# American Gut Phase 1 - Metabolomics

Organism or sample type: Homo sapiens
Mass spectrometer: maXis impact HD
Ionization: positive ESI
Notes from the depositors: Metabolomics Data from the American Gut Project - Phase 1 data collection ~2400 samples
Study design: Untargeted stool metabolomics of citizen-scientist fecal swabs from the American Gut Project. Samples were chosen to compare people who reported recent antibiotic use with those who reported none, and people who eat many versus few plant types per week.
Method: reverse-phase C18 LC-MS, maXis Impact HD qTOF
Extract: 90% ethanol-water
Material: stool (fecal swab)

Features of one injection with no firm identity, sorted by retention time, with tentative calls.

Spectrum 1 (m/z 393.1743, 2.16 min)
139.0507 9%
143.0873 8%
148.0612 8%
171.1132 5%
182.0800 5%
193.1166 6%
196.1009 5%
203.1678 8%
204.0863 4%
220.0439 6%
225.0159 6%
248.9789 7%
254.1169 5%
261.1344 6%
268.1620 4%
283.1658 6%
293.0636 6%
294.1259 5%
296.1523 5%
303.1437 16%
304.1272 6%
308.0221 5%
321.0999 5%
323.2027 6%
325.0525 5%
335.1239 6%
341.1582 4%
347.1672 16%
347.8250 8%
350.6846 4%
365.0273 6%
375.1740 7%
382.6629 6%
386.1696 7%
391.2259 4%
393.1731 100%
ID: Small ions: 171.1132 C8H15N2O2+, 139.0507 C6H7N2O2+.

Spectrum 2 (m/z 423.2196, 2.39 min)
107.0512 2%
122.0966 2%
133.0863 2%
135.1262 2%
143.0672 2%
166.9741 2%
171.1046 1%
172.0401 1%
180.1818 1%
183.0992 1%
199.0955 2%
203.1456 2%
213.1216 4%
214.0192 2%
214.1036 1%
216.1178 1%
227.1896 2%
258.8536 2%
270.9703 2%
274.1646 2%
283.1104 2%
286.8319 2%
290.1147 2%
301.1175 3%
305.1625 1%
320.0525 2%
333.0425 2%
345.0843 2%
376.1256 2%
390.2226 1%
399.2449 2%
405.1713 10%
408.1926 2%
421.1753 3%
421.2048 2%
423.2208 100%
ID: Small ions: 122.0966 C8H12N+.

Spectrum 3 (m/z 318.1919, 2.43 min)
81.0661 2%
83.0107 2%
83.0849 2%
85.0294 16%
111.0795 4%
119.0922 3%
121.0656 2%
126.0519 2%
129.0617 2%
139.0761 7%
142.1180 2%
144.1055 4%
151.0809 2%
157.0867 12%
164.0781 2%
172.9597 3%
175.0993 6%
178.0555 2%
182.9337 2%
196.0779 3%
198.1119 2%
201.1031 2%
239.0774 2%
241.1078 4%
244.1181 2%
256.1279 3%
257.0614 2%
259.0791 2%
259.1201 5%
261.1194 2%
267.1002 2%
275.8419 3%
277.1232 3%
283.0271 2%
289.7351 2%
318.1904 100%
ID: Tentatively the lipid CAR 8:1;O2 (C15H27NO6, [M+H]+).

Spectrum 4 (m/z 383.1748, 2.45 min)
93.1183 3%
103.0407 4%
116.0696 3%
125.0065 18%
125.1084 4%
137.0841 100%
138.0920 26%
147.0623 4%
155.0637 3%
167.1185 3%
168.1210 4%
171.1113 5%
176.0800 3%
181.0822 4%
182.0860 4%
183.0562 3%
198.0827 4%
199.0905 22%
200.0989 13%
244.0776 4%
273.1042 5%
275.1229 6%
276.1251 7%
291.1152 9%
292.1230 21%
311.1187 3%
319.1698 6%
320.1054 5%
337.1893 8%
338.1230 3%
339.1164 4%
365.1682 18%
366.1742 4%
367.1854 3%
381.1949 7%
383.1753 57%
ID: C17H27N4O4S+; most likely C17H26N4O4S as [M+H]+. No structure assigned.
Annotated peaks: 383.1753 precursor | 337.1893 C16H25N4O4+ | 275.1229 C15H19N2OS+ | 199.0905 C9H15N2OS+ | 138.0920 C8H12NO+ | 137.0841 C8H11NO+• | 125.1084 C7H13N2+ | 125.0065 C6H5OS+

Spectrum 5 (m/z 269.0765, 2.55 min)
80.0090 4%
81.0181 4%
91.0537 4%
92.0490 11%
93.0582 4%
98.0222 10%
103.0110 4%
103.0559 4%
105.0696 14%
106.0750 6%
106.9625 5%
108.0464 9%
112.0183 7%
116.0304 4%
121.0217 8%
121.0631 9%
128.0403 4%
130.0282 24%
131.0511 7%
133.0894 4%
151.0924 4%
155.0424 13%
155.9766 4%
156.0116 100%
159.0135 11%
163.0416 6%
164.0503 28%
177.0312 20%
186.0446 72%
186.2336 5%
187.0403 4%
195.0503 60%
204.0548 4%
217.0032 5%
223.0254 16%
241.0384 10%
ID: Small ions: 105.0696 C8H9+, 92.0490 C6H6N+.

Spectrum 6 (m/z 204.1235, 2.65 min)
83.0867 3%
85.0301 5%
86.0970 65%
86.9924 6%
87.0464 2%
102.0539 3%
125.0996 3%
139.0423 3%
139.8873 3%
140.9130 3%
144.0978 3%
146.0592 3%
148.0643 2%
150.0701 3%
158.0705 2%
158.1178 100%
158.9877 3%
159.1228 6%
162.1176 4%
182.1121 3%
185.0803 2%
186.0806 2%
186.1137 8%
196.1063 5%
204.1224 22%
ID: Tentative composition C9H18NO4+. A better scan would help confirm this.
Annotated peaks: 204.1224 precursor | 186.1137 C9H16NO3+ | 158.1178 C8H16NO2+ | 86.0970 C5H12N+

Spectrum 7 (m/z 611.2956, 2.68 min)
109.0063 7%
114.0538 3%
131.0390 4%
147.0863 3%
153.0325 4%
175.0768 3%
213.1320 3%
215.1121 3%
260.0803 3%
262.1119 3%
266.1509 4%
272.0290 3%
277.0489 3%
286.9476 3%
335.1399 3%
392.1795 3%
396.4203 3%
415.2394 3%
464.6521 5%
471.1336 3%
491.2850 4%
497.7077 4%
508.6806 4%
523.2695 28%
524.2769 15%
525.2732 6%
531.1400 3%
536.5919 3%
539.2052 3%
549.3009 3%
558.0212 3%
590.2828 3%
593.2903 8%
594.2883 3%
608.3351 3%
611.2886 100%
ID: No annotation.

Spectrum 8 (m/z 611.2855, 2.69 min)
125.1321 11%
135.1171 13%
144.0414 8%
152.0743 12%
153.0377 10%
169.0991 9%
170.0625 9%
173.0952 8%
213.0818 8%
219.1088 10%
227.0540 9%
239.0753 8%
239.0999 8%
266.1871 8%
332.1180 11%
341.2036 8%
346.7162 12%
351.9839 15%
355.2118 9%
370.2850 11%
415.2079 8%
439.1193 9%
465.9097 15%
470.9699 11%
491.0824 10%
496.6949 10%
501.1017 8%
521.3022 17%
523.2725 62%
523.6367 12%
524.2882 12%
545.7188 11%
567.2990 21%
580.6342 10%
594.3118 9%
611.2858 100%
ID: Losses from the precursor: CO2 to 567.2990. Small ions: 135.1171 C10H15+.

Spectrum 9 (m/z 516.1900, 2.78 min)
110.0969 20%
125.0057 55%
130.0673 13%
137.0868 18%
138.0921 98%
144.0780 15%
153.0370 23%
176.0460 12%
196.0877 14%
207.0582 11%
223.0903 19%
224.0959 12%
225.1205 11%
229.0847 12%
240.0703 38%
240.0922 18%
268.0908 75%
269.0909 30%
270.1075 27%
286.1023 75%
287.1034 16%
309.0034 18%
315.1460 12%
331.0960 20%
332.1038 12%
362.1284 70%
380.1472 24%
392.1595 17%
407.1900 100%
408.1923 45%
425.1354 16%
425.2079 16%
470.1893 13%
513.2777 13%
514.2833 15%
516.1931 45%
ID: Small ions: 138.0921 C8H12NO+, 110.0969 C7H12N+.

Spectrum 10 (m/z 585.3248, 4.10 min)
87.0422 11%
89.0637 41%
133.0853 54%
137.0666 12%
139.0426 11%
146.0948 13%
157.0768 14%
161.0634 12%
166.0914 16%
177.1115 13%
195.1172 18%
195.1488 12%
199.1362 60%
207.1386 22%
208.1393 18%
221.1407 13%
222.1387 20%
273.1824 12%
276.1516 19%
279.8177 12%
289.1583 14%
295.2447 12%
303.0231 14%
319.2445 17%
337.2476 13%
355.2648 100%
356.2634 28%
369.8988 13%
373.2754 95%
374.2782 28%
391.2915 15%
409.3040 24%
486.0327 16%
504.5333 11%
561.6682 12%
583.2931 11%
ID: Tentative composition C30H49O11+. A better scan would help confirm this.

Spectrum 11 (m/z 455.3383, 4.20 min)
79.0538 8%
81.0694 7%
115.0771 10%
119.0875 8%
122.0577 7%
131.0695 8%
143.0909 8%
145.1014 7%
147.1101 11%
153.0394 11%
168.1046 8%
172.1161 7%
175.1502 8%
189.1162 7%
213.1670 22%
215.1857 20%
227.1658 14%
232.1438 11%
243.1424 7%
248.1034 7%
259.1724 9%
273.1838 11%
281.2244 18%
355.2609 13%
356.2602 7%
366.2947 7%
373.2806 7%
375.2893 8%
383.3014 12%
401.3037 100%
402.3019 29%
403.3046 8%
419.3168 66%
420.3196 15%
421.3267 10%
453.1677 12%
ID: Small ions: 145.1014 C11H13+, 81.0694 C6H9+, 79.0538 C6H7+.

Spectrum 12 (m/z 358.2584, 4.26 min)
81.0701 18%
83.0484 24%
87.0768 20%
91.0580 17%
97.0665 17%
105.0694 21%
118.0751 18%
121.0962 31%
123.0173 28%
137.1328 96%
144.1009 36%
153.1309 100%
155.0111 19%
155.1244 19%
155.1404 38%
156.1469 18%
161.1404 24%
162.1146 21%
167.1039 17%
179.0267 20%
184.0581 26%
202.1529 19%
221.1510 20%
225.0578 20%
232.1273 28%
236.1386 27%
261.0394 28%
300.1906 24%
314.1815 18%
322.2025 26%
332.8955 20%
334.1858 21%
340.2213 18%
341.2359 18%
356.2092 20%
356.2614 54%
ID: Small ions: 161.1404 C6H17N4O+, 137.1328 C10H17+, 81.0701 C6H9+.

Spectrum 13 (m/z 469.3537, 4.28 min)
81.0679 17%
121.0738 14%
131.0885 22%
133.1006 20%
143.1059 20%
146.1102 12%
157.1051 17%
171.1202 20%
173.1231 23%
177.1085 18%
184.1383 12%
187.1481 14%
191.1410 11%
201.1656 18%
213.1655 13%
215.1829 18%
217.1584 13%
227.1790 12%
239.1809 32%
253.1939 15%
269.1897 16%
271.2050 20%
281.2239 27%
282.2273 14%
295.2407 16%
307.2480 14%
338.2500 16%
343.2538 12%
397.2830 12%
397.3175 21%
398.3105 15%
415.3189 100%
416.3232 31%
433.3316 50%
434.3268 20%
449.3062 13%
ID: Tentative composition C27H49O6+. Some main peaks are unassigned, so the spectrum may be mixed.

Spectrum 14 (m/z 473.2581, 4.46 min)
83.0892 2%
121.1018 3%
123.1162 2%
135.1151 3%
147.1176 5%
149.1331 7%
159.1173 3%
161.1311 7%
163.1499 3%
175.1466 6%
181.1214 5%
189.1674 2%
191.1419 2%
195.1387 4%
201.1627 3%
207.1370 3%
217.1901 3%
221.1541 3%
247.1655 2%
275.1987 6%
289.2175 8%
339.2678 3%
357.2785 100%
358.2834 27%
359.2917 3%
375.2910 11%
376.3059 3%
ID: Tentative composition C24H41O7S+. A better scan would help confirm this. Some main peaks are unassigned, so the spectrum may be mixed.

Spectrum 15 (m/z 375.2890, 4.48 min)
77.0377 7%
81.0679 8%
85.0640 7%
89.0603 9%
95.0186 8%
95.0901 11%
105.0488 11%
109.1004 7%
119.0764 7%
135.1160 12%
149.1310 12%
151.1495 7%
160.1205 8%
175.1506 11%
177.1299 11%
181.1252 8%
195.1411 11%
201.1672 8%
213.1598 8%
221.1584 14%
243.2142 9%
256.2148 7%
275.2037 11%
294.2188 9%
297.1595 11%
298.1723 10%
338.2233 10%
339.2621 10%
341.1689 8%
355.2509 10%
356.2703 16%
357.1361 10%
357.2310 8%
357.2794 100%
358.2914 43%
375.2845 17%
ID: Ion formula C24H39O3+; adduct and structure open.
